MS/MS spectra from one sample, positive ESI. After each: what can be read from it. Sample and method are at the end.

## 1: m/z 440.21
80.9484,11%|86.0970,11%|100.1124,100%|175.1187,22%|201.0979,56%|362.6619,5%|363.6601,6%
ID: Fragments with one fitting formula: 100.1124 C6H14N+, 86.0970 C5H12N+. No formula scored well. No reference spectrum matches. Eluted at 10.1 min.

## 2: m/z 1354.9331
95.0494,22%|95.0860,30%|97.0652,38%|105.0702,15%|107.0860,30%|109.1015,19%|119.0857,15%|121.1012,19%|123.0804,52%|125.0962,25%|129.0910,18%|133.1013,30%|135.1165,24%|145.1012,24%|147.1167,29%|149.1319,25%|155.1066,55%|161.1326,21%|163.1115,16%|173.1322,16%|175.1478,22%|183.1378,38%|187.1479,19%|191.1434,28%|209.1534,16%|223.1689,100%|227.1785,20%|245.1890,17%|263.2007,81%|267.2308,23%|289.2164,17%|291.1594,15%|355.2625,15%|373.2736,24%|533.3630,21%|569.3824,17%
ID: Fragments with one fitting formula: 173.1322 C13H17+, 161.1326 C12H17+, 147.1167 C11H15+, 145.1012 C11H13+, 133.1013 C10H13+, 125.0962 C8H13O+, 121.1012 C9H13+, 119.0857 C9H11+, 109.1015 C8H13+, 107.0860 C8H11+, 105.0702 C8H9+, 97.0652 C6H9O+, 95.0860 C7H11+, 95.0494 C6H7O+. No formula scored well. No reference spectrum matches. Eluted at 10.0 min.

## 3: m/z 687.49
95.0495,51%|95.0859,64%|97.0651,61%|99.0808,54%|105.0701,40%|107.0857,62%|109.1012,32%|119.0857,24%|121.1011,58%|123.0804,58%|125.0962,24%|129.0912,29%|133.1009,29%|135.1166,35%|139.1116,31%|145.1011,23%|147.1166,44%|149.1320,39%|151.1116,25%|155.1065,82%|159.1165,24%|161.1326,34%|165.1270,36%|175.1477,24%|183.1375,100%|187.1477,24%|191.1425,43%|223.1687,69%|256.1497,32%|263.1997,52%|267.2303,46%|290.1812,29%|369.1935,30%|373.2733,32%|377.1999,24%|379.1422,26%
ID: Fragments with one fitting formula: 161.1326 C12H17+, 145.1011 C11H13+, 135.1166 C10H15+, 129.0912 C7H13O2+, 125.0962 C8H13O+, 121.1011 C9H13+, 119.0857 C9H11+, 109.1012 C8H13+, 107.0857 C8H11+, 105.0701 C8H9+, 99.0808 C6H11O+, 97.0651 C6H9O+, 95.0859 C7H11+, 95.0495 C6H7O+. No formula scored well. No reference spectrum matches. Eluted at 10.0 min.

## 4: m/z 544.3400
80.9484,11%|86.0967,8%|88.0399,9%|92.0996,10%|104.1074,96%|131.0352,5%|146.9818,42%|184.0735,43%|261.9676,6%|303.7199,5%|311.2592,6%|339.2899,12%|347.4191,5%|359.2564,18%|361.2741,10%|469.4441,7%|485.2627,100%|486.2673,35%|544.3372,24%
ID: Fragments with one fitting formula: 104.1074 C5H14NO+, 88.0399 C3H6NO2+, 86.0967 C5H12N+. No formula scored well. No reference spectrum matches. Eluted at 10.2 min.

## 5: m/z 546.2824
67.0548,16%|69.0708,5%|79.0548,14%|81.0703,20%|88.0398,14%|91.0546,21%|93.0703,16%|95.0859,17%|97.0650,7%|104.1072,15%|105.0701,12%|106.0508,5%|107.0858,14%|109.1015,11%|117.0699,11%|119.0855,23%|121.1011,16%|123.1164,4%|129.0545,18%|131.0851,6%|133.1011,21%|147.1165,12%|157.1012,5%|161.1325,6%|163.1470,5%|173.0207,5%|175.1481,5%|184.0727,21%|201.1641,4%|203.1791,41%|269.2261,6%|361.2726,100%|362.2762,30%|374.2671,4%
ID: Fragments with one fitting formula: 161.1325 C12H17+, 157.1012 C12H13+, 133.1011 C10H13+, 121.1011 C9H13+, 119.0855 C9H11+, 117.0699 C9H9+, 109.1015 C8H13+, 107.0858 C8H11+, 105.0701 C8H9+, 104.1072 C5H14NO+, 97.0650 C6H9O+, 95.0859 C7H11+, 93.0703 C7H9+, 91.0546 C7H7+, 88.0398 C3H6NO2+, 81.0703 C6H9+, 79.0548 C6H7+, 67.0548 C5H7+. No formula scored well. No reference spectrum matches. Eluted at 10.0 min.

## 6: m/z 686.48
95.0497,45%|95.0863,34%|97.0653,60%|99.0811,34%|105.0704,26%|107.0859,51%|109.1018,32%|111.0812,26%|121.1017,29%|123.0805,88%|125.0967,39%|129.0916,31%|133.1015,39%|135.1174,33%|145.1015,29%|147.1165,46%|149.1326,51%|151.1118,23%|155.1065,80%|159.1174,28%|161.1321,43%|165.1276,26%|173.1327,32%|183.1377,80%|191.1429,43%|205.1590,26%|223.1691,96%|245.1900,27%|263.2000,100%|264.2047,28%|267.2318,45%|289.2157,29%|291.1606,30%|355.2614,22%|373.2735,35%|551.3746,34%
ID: Fragments with one fitting formula: 173.1327 C13H17+, 159.1174 C12H15+, 149.1326 C11H17+, 145.1015 C11H13+, 135.1174 C10H15+, 133.1015 C10H13+, 129.0916 C7H13O2+, 125.0967 C8H13O+, 123.0805 C8H11O+, 121.1017 C9H13+, 111.0812 C7H11O+, 109.1018 C8H13+, 107.0859 C8H11+, 105.0704 C8H9+, 99.0811 C6H11O+, 97.0653 C6H9O+, 95.0863 C7H11+, 95.0497 C6H7O+. No formula scored well. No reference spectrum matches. Eluted at 10.4 min.

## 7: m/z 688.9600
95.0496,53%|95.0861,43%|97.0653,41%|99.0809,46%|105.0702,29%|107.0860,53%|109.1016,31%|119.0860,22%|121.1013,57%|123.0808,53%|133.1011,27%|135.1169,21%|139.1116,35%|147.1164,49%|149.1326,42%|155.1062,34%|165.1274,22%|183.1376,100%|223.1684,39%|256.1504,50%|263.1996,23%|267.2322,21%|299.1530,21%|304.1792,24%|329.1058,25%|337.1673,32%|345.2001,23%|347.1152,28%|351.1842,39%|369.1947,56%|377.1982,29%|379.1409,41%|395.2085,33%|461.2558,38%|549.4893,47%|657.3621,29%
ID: Fragments with one fitting formula: 149.1326 C11H17+, 135.1169 C10H15+, 133.1011 C10H13+, 123.0808 C8H11O+, 121.1013 C9H13+, 119.0860 C9H11+, 109.1016 C8H13+, 107.0860 C8H11+, 105.0702 C8H9+, 99.0809 C6H11O+, 97.0653 C6H9O+, 95.0861 C7H11+, 95.0496 C6H7O+. No formula scored well. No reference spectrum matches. Eluted at 10.1 min.

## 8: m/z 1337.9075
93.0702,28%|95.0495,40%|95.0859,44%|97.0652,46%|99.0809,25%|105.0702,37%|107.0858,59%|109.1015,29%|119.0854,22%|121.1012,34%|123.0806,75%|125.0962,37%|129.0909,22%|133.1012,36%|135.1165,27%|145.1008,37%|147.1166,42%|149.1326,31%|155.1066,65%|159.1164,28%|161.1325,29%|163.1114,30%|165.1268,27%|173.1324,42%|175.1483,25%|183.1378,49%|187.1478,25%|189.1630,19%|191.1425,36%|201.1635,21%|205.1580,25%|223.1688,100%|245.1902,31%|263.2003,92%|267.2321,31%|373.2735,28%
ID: Fragments with one fitting formula: 173.1324 C13H17+, 161.1325 C12H17+, 149.1326 C11H17+, 133.1012 C10H13+, 123.0806 C8H11O+, 121.1012 C9H13+, 119.0854 C9H11+, 109.1015 C8H13+, 107.0858 C8H11+, 105.0702 C8H9+, 99.0809 C6H11O+, 97.0652 C6H9O+, 95.0859 C7H11+, 95.0495 C6H7O+, 93.0702 C7H9+. No formula scored well. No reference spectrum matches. Eluted at 10.2 min.

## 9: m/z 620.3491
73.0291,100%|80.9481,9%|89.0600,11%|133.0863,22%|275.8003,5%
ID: Fragments with one fitting formula: 133.0863 C6H13O3+, 89.0600 C4H9O2+, 73.0291 C3H5O2+. No formula scored well. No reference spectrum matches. Eluted at 9.9 min.

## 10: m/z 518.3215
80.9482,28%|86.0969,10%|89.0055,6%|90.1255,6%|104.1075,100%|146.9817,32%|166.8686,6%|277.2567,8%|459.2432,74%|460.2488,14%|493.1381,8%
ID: Fragments with one fitting formula: 104.1075 C5H14NO+, 86.0969 C5H12N+. No formula scored well. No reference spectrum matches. Eluted at 10.2 min.

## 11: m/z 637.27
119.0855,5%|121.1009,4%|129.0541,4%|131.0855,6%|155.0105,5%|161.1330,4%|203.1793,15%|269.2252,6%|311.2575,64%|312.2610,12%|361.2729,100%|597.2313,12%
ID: Fragments with one fitting formula: 131.0855 C10H11+, 119.0855 C9H11+. No formula scored well. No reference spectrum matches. Eluted at 10.5 min.

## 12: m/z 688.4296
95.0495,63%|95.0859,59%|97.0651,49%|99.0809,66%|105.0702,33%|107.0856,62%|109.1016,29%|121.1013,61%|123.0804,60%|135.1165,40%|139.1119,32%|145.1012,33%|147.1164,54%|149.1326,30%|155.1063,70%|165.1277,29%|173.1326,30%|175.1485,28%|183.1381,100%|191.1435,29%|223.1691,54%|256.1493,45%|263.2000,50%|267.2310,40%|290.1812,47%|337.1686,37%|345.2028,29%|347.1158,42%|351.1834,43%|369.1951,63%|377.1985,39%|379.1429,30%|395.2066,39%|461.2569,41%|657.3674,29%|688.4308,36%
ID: Fragments with one fitting formula: 173.1326 C13H17+, 165.1277 C11H17O+, 149.1326 C11H17+, 145.1012 C11H13+, 121.1013 C9H13+, 109.1016 C8H13+, 107.0856 C8H11+, 105.0702 C8H9+, 99.0809 C6H11O+, 97.0651 C6H9O+, 95.0859 C7H11+, 95.0495 C6H7O+. No formula scored well. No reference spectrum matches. Eluted at 10.0 min.

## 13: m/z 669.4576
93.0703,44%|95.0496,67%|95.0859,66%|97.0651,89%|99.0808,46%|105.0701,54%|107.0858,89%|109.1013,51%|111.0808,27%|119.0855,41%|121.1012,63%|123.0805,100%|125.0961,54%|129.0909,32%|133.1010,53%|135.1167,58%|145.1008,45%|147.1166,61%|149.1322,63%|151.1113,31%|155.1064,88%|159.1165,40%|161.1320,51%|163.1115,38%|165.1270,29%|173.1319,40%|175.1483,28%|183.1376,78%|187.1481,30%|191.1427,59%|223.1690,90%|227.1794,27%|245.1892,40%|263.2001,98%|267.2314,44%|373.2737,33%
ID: Fragments with one fitting formula: 149.1322 C11H17+, 147.1166 C11H15+, 135.1167 C10H15+, 133.1010 C10H13+, 121.1012 C9H13+, 119.0855 C9H11+, 111.0808 C7H11O+, 109.1013 C8H13+, 107.0858 C8H11+, 105.0701 C8H9+, 99.0808 C6H11O+, 97.0651 C6H9O+, 95.0859 C7H11+, 95.0496 C6H7O+, 93.0703 C7H9+. No formula scored well. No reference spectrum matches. Eluted at 9.9 min.

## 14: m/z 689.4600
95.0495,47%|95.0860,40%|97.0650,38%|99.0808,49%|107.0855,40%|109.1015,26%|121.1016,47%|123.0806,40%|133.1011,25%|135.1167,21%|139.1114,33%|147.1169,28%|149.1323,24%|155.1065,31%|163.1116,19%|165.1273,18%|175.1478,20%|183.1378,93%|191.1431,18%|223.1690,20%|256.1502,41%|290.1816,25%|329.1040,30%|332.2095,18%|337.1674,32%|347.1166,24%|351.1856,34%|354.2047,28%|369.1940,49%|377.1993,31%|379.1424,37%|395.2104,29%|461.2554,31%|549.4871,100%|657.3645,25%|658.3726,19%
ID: Fragments with one fitting formula: 149.1323 C11H17+, 147.1169 C11H15+, 135.1167 C10H15+, 133.1011 C10H13+, 123.0806 C8H11O+, 121.1016 C9H13+, 109.1015 C8H13+, 107.0855 C8H11+, 99.0808 C6H11O+, 97.0650 C6H9O+, 95.0860 C7H11+, 95.0495 C6H7O+. No formula scored well. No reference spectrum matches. Eluted at 10.3 min.

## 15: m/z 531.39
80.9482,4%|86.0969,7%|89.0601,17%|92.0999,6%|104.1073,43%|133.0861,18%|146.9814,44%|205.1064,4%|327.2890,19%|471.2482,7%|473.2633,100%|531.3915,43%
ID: Fragments with one fitting formula: 133.0861 C6H13O3+, 104.1073 C5H14NO+, 89.0601 C4H9O2+, 86.0969 C5H12N+. No formula scored well. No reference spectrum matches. Eluted at 10.0 min.

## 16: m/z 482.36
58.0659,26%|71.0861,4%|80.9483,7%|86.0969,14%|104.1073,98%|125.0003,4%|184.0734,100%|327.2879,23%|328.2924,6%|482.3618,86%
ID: Fragments with one fitting formula: 104.1073 C5H14NO+, 86.0969 C5H12N+, 58.0659 C3H8N+. No formula scored well. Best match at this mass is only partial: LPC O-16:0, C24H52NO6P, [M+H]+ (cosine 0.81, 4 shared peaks). Eluted at 9.9 min.

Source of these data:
Species: Theonella swinhoei
Mass spectrometer: Q Exactive
Preparation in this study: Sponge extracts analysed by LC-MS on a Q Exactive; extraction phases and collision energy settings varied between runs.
Data set: Theonella swinhoei (white chemotype)
Repository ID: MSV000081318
